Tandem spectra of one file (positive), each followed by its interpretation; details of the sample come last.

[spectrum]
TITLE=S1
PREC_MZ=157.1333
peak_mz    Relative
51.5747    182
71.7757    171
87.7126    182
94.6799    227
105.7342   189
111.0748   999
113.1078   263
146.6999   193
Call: Ion formula C8H17N2O+; adduct and structure open. A better scan would help confirm this. Some main peaks are unassigned, so the spectrum may be mixed. Observed at 12.2 min. CE 50.

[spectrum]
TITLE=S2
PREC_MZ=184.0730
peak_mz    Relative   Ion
41.9807    312
48.9890    348
60.0451    298        C2H6NO+
72.0808    999        C4H10N+
86.0966    629        C5H12N+
96.0808    367
113.1077   853
184.0728   461        C5H15NO4P+ (precursor)
Call: Best ion formula, uncertain: C5H15NO4P+. The spectrum may be mixed. Observed at 12.3 min. CE 50.

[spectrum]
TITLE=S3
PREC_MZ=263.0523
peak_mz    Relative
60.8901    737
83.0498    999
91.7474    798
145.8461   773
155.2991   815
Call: Best ion formula, uncertain: C6H16O9P+. A better scan would help confirm this. Some main peaks are unassigned, so the spectrum may be mixed. Observed at 12.3 min. CE 50.

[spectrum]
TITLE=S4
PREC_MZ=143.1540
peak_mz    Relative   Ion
41.6247    188
72.0811    525        C4H10N+
95.8188    217
100.1119   999        C6H14N+
Call: Ion formula C8H19N2+; adduct and structure open. Observed at 12.3 min. CE 50.

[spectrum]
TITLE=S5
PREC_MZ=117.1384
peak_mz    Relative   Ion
47.6594    358
58.0652    798        C3H8N+
63.7739    314
72.0810    729        C4H10N+
88.5636    314
100.1123   999        C6H14N+
Call: C6H17N2+; most likely C6H16N2 as [M+H]+. No structure assigned. Class: Organonitrogen compounds. Observed at 12.3 min. CE 50.

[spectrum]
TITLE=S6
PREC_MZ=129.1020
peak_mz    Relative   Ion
58.0651    271        C3H8N+
84.0808    335        C5H10N+
112.0998   470
112.1120   714
129.1023   999        C6H13N2O+ (precursor)
Call: C6H13N2O+; most likely C6H12N2O as [M+H]+. No structure assigned. Observed at 12.3 min. CE 50.
Possible structures for C6H12N2O [M+H]+ (probability): 1-oxido-4-aza-1-azoniabicyclo[2.2.2]octane, [O-][N+]12CCN(CC1)CC2: 23%; NC1CCCCNC1=O: 5%; something else: 72%

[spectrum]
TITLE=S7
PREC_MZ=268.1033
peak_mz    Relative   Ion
63.0023    191
136.0616   999        C5H6N5+
136.8740   213
178.0965   223        C9H12N3O+
Call: Best ion formula, uncertain: C10H14N5O4+. Observed at 12.3 min. CE 50.
Possible structures for C10H13N5O4 [M+H]+ (probability): 2-(hydroxymethyl)-5-(2-imino-1H-purin-9-yl)oxolane-3,4-diol, N=c1nc2c(c[nH]1)ncn2C1OC(CO)C(O)C1O: 15%; Adenosine, Nc1ncnc2c1ncn2C1OC(CO)C(O)C1O: 3%; something else: 82%

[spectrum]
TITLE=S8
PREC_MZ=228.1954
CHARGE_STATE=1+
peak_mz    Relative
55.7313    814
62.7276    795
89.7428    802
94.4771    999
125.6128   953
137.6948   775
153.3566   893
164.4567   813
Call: Ion formula C13H26NO2+; adduct and structure open. A better scan would help confirm this. Some main peaks are unassigned, so the spectrum may be mixed. Observed at 12.3 min. CE 50.

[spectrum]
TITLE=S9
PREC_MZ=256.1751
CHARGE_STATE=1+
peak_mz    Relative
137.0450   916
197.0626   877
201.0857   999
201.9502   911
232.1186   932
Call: Best ion formula, uncertain: C10H26NO6+. Another ion of the same compound would help confirm this. Some main peaks are unassigned, so the spectrum may be mixed. Observed at 12.3 min. CE 50.

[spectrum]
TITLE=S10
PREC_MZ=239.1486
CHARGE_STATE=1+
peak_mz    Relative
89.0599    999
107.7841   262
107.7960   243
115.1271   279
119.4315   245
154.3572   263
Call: Ion formula C10H23O6+; adduct and structure open. A better scan would help confirm this. Observed at 12.3 min. CE 50.

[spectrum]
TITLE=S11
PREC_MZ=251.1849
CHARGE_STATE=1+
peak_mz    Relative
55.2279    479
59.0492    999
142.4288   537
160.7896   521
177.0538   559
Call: Ion formula C12H27O5+; adduct and structure open. A better scan would help confirm this. Some main peaks are unassigned, so the spectrum may be mixed. Observed at 12.3 min. CE 50.

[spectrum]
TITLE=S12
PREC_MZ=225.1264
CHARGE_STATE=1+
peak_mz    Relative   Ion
58.0651    999        C3H8N+
65.9648    116
75.8947    140
93.9746    113
120.0219   132
168.0690   443        C5H14NO3S+
191.9249   109
225.1275   380        C8H21N2O3S+ (precursor)
Call: C8H21N2O3S+; most likely C8H20N2O3S as [M+H]+. No structure assigned. Observed at 12.3 min. CE 50.

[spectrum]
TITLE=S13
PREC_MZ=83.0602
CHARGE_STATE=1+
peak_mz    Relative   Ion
42.0338    999        C2H4N+
42.3822    40
43.0124    34
43.5331    31
47.2285    37
49.4675    32
52.1399    33
78.5834    36
83.0602    298        C4H7N2+ (precursor)
Call: Ion formula C4H7N2+; adduct and structure open. A better scan would help confirm this. Observed at 12.3 min. CE 50.

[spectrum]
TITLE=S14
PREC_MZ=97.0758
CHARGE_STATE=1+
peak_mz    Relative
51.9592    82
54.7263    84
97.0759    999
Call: Ion formula C5H9N2+; adduct and structure open. A better scan would help confirm this. Observed at 12.3 min. CE 50.

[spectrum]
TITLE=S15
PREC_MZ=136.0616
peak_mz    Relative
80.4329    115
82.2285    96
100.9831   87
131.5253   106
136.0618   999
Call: Ion formula C5H6N5+; adduct and structure open. A better scan would help confirm this. Observed at 12.3 min. CE 50.

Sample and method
Sample origin: Homo sapiens (uninfected)
MS platform: Thermo Orbitrap Exploris 240
Sample: time: 8 h; health: uninfected; material: red blood cells; treatment: vehicle (DMSO); chromatography: HILIC; Atlantis Premier BEH Z-HILIC (100 x 2.1mm, 1.7um)
Data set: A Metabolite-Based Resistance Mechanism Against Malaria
